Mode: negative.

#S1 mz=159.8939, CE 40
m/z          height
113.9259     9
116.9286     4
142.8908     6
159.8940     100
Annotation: Reads as inorganic or metal-containing ion. (p = 0.80). RT 1.0 min.

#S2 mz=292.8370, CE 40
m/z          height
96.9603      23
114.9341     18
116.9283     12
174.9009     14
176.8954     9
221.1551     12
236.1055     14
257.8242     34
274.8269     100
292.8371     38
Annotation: Reads as inorganic or metal-containing ion. (p = 0.80). RT 1.0 min.

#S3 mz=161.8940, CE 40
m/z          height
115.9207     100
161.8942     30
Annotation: Reads as inorganic or metal-containing ion. (p = 0.80) The spectrum may be mixed. RT 1.1 min.

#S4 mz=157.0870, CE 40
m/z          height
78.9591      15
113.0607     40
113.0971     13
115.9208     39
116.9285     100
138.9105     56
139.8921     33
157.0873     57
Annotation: Likely formula C8H14O3 ([M-H]-, ion C8H13O3-). The spectrum may be mixed. RT 1.0 min.

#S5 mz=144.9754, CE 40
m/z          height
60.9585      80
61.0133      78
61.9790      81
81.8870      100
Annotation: Reads as inorganic or metal-containing ion. (p = 0.65) The spectrum may be mixed. RT 1.0 min.

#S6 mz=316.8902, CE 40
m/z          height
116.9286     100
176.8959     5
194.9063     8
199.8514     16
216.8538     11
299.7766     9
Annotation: Reads as inorganic or metal-containing ion. (p = 0.80) The spectrum may be mixed. RT 1.0 min.

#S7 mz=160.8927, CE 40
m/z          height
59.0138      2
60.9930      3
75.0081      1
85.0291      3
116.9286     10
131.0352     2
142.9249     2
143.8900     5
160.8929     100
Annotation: No confident formula. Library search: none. RT 1.1 min.

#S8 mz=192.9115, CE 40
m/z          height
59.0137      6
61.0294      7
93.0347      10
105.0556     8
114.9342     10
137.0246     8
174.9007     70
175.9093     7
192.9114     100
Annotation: Reads as inorganic or metal-containing ion. (p = 0.80). RT 1.0 min.

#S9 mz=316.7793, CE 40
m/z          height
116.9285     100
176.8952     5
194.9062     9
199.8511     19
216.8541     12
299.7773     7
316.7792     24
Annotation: Reads as inorganic or metal-containing ion. (p = 0.80). RT 1.0 min.

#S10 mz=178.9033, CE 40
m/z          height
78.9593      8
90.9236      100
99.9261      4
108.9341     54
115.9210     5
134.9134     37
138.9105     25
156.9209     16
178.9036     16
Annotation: Reads as inorganic or metal-containing ion. (p = 0.80). RT 1.0 min.

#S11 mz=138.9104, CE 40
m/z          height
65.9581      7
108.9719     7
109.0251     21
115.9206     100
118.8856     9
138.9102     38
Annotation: Reads as inorganic or metal-containing ion. (p = 0.65) The spectrum may be mixed. RT 1.1 min.

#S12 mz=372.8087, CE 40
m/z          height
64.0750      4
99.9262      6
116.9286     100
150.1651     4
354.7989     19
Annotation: Reads as inorganic or metal-containing ion. (p = 0.80). RT 1.1 min.

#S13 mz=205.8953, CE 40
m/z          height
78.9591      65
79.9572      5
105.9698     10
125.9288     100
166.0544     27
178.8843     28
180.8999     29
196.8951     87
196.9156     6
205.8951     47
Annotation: Reads as inorganic or metal-containing ion. (p = 0.80). RT 1.2 min.

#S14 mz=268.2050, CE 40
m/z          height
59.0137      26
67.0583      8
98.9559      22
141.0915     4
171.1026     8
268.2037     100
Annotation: No confident formula. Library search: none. The spectrum may be mixed. RT 1.3 min.

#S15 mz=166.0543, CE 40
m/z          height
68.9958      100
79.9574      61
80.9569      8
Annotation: Best ion formula, uncertain: C5H12NO3S-. This scan alone may not settle the call. Much of the strong signal is not assigned to this ion. RT 1.1 min.

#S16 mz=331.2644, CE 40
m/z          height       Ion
59.0108      1
59.0136      3            C2H3O2-
79.9574      2
193.1236     1            C12H17O2- loss of C10H18
229.0390     1
238.9088     1
287.2744     4            C21H35- loss of CO2
304.2369     2
304.2773     2
331.2645     100          precursor
Annotation: Tentatively the lipid FA 22:4 (C22H36O2, [M-H]-). (p = 0.69). RT 1.2 min.

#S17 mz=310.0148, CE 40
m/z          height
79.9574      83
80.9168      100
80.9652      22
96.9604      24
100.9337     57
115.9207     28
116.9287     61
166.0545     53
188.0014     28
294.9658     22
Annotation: Reads as inorganic or metal-containing ion. (p = 0.80). RT 1.1 min.

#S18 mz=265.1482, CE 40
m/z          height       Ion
96.9601      91           HO4S- loss of C12H24
265.1476     100          precursor
Annotation: Likely formula C12H26O4S ([M-H]-, ion C12H25O4S-). Class: Organic sulfuric acids and derivatives. This scan alone may not settle the call. (p = 0.78). RT 1.0 min.
Structure candidates for C12H26O4S [M-H]-, most likely first: Dodecyl sulfate, CCCCCCCCCCCCOS(=O)(=O)O, p=30% | none of these, p=70%

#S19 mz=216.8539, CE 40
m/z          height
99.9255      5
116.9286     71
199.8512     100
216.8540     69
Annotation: Reads as inorganic or metal-containing ion. (p = 0.80). RT 1.1 min.

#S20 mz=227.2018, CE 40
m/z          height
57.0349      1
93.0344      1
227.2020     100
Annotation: Composition C14H27O2-; not identified further. This scan alone may not settle the call. RT 1.1 min.

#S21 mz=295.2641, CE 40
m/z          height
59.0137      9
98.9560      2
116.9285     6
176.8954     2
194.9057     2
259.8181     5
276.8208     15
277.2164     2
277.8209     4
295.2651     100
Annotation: No confident formula. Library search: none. The spectrum may be mixed. RT 1.2 min.

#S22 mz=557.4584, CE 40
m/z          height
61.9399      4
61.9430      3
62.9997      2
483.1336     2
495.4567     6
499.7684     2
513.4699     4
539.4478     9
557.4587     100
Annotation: Likely formula C36H62O4 ([M-H]-, ion C36H61O4-). RT 1.2 min.

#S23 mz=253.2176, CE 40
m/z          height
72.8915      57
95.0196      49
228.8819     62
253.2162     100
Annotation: Best ion formula, uncertain: C16H29O2-. Much of the strong signal is not assigned to this ion. RT 1.2 min.

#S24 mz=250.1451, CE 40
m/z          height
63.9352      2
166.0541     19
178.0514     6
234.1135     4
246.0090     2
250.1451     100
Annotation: Best ion formula, uncertain: C14H20NO3-. This scan alone may not settle the call. RT 1.0 min.

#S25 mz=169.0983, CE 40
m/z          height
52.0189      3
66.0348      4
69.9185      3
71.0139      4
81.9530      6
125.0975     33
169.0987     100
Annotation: Composition C8H13N2O2-; not identified further. RT 1.1 min.

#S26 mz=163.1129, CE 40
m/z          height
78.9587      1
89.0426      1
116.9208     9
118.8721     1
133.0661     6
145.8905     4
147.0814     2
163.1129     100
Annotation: Likely formula C11H16O ([M-H]-, ion C11H15O-). RT 1.1 min.

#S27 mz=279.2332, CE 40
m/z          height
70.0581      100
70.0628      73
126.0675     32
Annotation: Best ion formula, uncertain: C18H31O2-. Much of the strong signal is not assigned to this ion. RT 1.2 min.

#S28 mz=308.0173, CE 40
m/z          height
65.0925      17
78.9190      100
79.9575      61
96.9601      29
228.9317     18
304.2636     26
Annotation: Reads as inorganic or metal-containing ion. (p = 0.65). RT 1.1 min.

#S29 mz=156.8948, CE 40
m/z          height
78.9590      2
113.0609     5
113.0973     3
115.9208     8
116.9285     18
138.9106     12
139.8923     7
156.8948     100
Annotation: Reads as inorganic or metal-containing ion. (p = 0.80) The spectrum may be mixed. RT 1.1 min.

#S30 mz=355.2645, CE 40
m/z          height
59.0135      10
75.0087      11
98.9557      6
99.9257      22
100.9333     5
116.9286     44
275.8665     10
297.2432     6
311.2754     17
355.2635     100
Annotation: Mass differences fit CO2 to 311.2754. No confident formula. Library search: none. RT 1.3 min.

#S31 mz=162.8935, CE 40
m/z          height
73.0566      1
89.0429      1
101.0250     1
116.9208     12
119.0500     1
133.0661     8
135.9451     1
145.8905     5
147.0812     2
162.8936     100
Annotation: No confident formula. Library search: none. The spectrum may be mixed. RT 1.0 min.

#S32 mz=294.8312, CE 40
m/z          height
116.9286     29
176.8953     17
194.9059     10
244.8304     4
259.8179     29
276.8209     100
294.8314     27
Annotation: Reads as inorganic or metal-containing ion. (p = 0.80). RT 1.1 min.

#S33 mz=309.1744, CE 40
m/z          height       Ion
79.9573      10
96.9601      65           HO4S-
122.9759     3            C2H3O4S- loss of C12H26O
309.1750     100          precursor
Annotation: [M-H]- of C14H30O5S; probably C12-ae1s (tentative), CCCCCCCCCCCCOCCOS(=O)(=O)O or a near isomer. Class: Organic sulfuric acids and derivatives. (p = 0.81) The spectrum may be mixed. RT 1.2 min.
Structure candidates for C14H30O5S [M-H]-, most likely first: C12-ae1s (tentative), CCCCCCCCCCCCOCCOS(=O)(=O)O, p=81% | none of these, p=19%

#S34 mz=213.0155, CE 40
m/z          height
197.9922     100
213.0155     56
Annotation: Likely formula C7H6N2O6 ([M-H]-, ion C7H5N2O6-). (p = 0.86). RT 1.1 min.

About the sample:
Acquired on: Thermo Q Exactive HF-X Orbitrap
Study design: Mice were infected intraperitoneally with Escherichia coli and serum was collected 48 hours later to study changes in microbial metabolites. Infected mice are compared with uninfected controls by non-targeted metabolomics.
Sample: method: negative ion data-dependent MS/MS; run type: pooled QC; material: Blood (serum); chromatography: HILIC; SeQuant ZIC- pHILIC (150 x 2.1mm,5um)
Title: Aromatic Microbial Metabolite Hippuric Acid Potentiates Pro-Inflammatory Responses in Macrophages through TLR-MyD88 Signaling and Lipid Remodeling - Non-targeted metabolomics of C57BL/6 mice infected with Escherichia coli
